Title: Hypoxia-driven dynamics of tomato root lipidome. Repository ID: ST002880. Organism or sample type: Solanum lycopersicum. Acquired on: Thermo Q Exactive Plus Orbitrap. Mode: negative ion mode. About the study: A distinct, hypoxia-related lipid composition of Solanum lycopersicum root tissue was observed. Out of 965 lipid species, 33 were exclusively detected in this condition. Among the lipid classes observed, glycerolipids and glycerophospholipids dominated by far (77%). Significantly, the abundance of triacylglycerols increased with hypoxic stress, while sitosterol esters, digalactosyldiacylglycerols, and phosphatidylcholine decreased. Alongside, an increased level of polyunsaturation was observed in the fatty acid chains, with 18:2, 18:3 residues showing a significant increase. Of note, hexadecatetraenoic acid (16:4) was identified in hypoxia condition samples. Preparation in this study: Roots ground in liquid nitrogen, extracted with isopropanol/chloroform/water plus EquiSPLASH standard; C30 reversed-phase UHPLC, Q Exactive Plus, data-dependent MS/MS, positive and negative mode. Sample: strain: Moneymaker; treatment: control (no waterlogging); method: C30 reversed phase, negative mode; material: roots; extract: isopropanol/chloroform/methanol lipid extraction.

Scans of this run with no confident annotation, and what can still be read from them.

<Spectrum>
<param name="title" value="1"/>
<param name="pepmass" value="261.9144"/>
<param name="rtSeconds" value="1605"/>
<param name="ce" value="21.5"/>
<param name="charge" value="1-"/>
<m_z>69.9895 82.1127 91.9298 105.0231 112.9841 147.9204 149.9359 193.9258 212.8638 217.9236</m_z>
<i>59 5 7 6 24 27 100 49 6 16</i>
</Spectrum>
Reads as inorganic or metal-containing ion.

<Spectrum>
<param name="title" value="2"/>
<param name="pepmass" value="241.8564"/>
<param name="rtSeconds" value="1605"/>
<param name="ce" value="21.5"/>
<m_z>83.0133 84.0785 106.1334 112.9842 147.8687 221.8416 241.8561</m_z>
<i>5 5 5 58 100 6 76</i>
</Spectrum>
Reads as inorganic or metal-containing ion. A better scan would help confirm this.

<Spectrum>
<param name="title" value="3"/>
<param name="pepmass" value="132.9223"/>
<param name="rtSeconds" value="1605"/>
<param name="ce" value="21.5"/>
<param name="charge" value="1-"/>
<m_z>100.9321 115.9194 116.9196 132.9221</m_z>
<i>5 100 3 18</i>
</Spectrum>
Reads as inorganic or metal-containing ion. A better scan would help confirm this.

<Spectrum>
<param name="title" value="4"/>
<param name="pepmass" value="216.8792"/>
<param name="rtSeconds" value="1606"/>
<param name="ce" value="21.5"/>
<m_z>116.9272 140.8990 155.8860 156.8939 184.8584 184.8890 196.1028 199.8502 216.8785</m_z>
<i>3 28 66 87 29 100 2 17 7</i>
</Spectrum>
Reads as inorganic or metal-containing ion.

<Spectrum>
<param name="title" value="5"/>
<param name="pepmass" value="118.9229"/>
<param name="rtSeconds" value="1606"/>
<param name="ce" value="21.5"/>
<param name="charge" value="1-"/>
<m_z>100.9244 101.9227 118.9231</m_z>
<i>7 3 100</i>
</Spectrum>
Reads as inorganic or metal-containing ion. A better scan would help confirm this.

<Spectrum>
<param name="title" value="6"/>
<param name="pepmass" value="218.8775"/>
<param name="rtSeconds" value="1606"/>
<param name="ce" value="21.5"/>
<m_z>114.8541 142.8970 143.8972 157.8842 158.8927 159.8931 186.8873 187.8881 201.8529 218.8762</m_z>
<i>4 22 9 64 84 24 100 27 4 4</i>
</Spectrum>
Reads as inorganic or metal-containing ion.

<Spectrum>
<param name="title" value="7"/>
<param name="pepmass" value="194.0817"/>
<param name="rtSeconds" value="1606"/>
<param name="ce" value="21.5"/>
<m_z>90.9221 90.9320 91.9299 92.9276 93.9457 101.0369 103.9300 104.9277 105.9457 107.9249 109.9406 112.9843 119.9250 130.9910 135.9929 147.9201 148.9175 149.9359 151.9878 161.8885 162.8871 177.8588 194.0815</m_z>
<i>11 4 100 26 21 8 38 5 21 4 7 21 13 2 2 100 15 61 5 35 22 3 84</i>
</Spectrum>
Reads as inorganic or metal-containing ion. The spectrum may be mixed.

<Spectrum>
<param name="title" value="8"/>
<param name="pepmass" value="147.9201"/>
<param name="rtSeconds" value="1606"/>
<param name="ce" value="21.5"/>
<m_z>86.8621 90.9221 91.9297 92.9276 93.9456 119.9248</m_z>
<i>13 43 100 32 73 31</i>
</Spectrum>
Reads as inorganic or metal-containing ion.

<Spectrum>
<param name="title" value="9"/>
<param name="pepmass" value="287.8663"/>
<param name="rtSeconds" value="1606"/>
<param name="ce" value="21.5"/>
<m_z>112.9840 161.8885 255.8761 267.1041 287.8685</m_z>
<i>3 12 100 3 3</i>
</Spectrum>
Reads as inorganic or metal-containing ion. A better scan would help confirm this.

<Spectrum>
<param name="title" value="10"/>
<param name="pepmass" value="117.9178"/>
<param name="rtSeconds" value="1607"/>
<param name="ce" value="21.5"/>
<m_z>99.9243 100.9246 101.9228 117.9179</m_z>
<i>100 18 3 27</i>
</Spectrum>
Reads as inorganic or metal-containing ion. A better scan would help confirm this. The spectrum may be mixed.

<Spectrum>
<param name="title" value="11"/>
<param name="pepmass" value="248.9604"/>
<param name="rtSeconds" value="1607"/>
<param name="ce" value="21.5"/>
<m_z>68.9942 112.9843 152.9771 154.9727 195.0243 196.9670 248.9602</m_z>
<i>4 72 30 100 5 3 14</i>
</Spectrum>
Reads as inorganic or metal-containing ion.

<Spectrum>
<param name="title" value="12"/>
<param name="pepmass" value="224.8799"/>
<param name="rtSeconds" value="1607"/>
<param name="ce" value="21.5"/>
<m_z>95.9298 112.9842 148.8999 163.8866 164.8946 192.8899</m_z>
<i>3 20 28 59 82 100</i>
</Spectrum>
Reads as inorganic or metal-containing ion.

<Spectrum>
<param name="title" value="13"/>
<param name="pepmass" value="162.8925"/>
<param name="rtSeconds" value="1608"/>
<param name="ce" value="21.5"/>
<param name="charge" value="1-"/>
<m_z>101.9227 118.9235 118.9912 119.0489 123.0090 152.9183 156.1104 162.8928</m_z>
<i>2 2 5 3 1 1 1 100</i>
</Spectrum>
Reads as inorganic or metal-containing ion. A better scan would help confirm this.

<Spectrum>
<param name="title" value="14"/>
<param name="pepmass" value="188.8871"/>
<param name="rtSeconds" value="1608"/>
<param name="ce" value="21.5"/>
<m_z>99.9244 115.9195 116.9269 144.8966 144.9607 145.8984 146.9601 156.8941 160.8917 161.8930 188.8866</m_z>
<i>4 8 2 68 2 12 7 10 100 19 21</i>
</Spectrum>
Reads as inorganic or metal-containing ion.

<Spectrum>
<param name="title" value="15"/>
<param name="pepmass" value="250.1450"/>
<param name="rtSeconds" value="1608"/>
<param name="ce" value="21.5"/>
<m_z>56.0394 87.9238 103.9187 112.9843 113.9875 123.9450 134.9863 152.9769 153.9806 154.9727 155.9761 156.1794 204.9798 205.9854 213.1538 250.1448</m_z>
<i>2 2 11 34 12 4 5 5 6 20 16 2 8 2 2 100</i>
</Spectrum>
Reads as inorganic or metal-containing ion. The spectrum may be mixed.

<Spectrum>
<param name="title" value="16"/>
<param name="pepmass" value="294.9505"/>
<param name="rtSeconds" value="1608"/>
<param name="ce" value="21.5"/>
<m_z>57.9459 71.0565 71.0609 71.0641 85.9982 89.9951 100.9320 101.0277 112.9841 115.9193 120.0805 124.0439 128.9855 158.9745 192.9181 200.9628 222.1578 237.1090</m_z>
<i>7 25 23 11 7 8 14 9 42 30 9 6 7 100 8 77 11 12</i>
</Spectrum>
Reads as inorganic or metal-containing ion.
